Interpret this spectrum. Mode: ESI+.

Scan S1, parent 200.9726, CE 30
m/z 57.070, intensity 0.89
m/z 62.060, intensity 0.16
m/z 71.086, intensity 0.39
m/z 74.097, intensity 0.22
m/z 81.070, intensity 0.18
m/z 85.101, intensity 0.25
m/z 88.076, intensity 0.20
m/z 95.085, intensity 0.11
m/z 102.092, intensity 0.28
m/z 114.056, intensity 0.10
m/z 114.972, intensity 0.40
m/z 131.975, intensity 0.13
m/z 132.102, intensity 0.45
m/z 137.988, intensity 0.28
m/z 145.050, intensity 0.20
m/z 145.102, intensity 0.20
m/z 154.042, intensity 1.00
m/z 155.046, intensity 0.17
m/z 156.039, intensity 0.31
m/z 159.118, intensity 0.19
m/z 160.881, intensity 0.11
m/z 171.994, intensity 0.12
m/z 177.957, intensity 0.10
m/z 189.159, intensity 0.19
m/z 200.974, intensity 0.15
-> Mass differences fit C3H2O3 to 114.972. tR 314 s.

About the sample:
MS platform: Thermo Orbitrap Exploris 120
Treatment: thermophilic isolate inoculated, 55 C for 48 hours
Strain: isolate CR2
Group: thermophile
Method: positive ion mode
Material: sterilized milk culture
Sample: chromatography: Reversed phase; ACQUITY UPLC HSS T3 (150 x 2.1mm,1.8um)
Study: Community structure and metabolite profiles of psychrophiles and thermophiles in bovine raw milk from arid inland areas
